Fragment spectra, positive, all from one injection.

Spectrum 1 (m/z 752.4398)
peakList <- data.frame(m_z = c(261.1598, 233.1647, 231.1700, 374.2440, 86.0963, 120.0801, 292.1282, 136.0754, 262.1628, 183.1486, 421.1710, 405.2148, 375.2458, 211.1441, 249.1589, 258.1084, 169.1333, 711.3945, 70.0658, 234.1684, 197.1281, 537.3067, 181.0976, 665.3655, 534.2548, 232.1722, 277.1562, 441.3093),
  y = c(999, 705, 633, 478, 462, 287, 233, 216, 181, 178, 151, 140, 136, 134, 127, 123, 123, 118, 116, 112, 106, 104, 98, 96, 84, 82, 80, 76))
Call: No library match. Formula: undetermined. Small ions: 120.0801 C8H10N+, 86.0963 C5H12N+, 70.0658 C4H8N+. Commonly read as 120.0801 (phenylalanine immonium), 86.0963 (leucine or isoleucine immonium), though other structures fit. RT = 5.3 min

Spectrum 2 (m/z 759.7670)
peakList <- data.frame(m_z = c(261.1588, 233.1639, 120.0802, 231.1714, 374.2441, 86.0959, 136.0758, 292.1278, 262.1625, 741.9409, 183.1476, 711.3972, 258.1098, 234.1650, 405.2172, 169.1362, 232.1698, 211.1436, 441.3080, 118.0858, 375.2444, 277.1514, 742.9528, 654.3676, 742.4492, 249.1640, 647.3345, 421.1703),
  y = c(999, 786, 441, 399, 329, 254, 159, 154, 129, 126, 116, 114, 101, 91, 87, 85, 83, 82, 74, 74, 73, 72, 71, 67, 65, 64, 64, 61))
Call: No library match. Ranked ion formulas (unconfirmed): C50H99N2O2+ 0.18. Small ions: 136.0758 C8H10NO+, 120.0802 C8H10N+, 118.0858 C5H12NO2+, 86.0959 C5H12N+. Commonly read as 136.0758 (tyrosine immonium), 120.0802 (phenylalanine immonium), 86.0959 (leucine or isoleucine immonium), though other structures fit. RT = 5.3 min

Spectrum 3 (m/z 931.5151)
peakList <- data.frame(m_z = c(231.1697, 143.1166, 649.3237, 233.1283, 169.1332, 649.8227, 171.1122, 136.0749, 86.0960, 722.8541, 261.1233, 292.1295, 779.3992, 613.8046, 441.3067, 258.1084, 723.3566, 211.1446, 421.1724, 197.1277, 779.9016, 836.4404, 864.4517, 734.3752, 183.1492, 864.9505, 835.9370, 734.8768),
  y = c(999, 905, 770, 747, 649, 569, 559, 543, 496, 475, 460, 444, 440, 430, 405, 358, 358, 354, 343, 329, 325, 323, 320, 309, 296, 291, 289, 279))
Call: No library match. Formula: undetermined. Small ions: 86.0960 C5H12N+. Commonly read as 86.0960 (leucine or isoleucine immonium), though other structures fit. RT = 5.4 min

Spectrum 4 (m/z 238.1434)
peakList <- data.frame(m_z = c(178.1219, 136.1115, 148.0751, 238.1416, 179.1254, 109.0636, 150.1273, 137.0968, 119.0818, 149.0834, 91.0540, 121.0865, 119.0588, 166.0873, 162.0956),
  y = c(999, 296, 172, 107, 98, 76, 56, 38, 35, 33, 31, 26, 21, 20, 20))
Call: C13H20NO3+; most likely C13H19NO3 as [M+H]+. No structure assigned. Confidence 0.86. RT = 5.4 min.
Peaks:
- m/z 109.0636 C7H9O+ (loss of C6H11NO2)
- m/z 136.1115 C9H14N+ (loss of C4H6O3)
- m/z 148.0751 C9H10NO+ (loss of C4H10O2)
- m/z 150.1273 C10H16N+ (loss of C3H4O3)
- m/z 178.1219 C11H16NO+ (loss of C2H4O2)
- m/z 238.1416 C13H20NO3+ (precursor)

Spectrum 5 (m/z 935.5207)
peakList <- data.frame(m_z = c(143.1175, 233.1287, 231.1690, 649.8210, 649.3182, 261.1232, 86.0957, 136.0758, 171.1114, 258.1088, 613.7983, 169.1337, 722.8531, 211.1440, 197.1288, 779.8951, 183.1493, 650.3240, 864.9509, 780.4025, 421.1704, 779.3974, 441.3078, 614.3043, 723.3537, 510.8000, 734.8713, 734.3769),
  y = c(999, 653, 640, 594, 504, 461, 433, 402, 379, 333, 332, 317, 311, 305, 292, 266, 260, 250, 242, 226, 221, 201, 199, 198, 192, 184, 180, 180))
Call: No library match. Formula: undetermined. Small ions: 169.1337 C9H17N2O+, 136.0758 C8H10NO+, 86.0957 C5H12N+. Commonly read as 136.0758 (tyrosine immonium), 86.0957 (leucine or isoleucine immonium), though other structures fit. RT = 5.5 min

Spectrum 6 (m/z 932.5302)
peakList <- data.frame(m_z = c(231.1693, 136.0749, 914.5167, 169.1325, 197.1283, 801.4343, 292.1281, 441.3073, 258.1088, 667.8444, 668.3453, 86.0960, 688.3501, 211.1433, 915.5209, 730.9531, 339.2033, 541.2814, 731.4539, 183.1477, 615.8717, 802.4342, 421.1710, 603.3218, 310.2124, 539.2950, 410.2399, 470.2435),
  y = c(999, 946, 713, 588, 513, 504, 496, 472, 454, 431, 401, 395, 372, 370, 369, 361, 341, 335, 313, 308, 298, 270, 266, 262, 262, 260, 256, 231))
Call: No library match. Formula: undetermined. Losses from the precursor: H2O to 914.5167. Small ions: 86.0960 C5H12N+. Commonly read as 86.0960 (leucine or isoleucine immonium), though other structures fit. RT = 5.5 min

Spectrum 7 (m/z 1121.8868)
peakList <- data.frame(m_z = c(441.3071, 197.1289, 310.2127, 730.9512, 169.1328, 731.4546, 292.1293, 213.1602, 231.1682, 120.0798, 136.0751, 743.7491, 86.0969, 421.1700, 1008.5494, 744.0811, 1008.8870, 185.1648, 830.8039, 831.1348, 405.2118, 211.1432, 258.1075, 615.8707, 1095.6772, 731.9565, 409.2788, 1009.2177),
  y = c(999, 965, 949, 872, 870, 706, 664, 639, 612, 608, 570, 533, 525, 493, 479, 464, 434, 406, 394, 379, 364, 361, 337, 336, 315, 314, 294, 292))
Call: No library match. Formula: undetermined. Small ions: 120.0798 C8H10N+, 86.0969 C5H12N+. Commonly read as 120.0798 (phenylalanine immonium), 86.0969 (leucine or isoleucine immonium), though other structures fit. RT = 5.6 min

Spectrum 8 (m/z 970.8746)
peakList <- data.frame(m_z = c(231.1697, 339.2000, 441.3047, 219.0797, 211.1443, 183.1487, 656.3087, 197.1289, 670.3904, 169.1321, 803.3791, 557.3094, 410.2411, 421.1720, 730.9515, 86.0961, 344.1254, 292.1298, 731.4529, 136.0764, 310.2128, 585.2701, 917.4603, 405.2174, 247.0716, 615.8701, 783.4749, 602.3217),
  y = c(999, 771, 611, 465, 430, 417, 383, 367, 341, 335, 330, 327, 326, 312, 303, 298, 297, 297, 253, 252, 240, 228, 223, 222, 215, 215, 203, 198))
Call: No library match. Formula: undetermined. Small ions: 136.0764 C8H10NO+, 86.0961 C5H12N+. Commonly read as 136.0764 (tyrosine immonium), 86.0961 (leucine or isoleucine immonium), though other structures fit. RT = 5.6 min

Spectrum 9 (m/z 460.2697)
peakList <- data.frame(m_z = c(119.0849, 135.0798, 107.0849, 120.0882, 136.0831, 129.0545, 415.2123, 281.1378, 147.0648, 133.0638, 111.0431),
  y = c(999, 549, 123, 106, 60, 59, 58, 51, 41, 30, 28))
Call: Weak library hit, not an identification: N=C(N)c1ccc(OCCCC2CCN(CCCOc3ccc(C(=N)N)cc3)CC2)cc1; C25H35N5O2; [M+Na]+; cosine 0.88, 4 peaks. Formula: undetermined. Small ions: 119.0849 C9H11+, 107.0849 C8H11+. RT = 6.3 min

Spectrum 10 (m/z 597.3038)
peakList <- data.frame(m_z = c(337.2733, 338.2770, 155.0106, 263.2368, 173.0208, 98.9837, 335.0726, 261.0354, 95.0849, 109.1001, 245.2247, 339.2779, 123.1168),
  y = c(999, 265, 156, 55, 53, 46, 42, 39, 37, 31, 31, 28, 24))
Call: A weak lead: LPI 18:2, C27H49O12P, [M+H]+. Confidence 0.67. RT = 6.6 min.
Peaks:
- m/z 98.9837 H4O4P+
- m/z 155.0106 C3H8O5P+
- m/z 173.0208 C3H10O6P+
- m/z 263.2368 C18H31O+
- m/z 335.0726 C9H20O11P+
- m/z 337.2733 C21H37O3+

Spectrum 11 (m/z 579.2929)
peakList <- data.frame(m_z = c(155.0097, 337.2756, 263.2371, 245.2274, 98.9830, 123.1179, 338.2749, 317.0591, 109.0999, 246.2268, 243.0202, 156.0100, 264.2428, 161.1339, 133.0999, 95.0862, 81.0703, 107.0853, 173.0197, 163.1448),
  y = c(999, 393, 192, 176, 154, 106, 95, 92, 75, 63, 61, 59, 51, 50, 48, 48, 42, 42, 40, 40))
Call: Tentative composition C27H48O11P+. Likely class: Glycerophospholipids. Confidence 0.80. RT = 6.6 min.
Peaks:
- m/z 81.0703 C6H9+
- m/z 95.0862 C7H11+
- m/z 98.9830 H4O4P+
- m/z 107.0853 C8H11+
- m/z 109.0999 C8H13+
- m/z 133.0999 C10H13+
- m/z 155.0097 C3H8O5P+
- m/z 173.0197 C3H10O6P+
- m/z 263.2371 C18H31O+

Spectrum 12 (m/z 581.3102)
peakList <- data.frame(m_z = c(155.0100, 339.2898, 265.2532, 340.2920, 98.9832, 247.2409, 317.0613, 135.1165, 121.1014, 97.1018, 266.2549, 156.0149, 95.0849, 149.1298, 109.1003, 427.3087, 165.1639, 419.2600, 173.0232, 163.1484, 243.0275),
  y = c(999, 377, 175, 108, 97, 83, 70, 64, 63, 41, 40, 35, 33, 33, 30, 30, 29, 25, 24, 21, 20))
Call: A weak lead: LPI 18:1, C27H51O12P, [M+H-H2O]+. Confidence 0.54. RT = 6.9 min.
Peaks:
- m/z 97.1018 C7H13+
- m/z 98.9832 H4O4P+
- m/z 121.1014 C9H13+
- m/z 135.1165 C10H15+
- m/z 155.0100 C3H8O5P+
- m/z 247.2409 C18H31+
- m/z 265.2532 C18H33O+
- m/z 317.0613 C9H18O10P+
- m/z 339.2898 C21H39O3+

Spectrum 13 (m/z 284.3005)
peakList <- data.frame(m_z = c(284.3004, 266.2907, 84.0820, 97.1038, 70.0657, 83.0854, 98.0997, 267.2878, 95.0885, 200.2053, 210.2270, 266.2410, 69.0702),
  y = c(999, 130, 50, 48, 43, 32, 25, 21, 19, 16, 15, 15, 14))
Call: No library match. Formula: undetermined. Small ions: 83.0854 C6H11+, 70.0657 C4H8N+, 69.0702 C5H9+. Commonly read as 70.0657 (proline immonium), though other structures fit. RT = 9.9 min

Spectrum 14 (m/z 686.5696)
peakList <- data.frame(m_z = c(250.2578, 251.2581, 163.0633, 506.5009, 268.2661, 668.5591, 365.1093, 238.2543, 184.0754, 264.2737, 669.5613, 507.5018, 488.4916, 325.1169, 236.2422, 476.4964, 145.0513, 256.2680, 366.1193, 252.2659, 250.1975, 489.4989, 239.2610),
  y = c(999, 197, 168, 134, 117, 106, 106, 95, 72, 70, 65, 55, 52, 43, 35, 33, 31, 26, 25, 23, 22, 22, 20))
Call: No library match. Formula: undetermined. Losses from the precursor: H2O to 668.5591, C6H12O6 to 506.5009. RT = 10.2 min

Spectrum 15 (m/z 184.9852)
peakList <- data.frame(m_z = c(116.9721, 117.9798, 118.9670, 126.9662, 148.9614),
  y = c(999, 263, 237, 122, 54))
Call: Reads as inorganic or metal-containing ion. Confidence 0.80. RT = 12.6 min

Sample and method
Source given for the study: food metagenome
MS platform: maXis
Preparation in this study: Standard ethanol extraction of liquid foods; C18 reversed-phase UHPLC on a Bruker maXis Impact, positive polarity data-dependent MS/MS.
Sample: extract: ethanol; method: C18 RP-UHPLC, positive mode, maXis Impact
Dataset: GFOP - Food - Plate8 normalLQ
MassIVE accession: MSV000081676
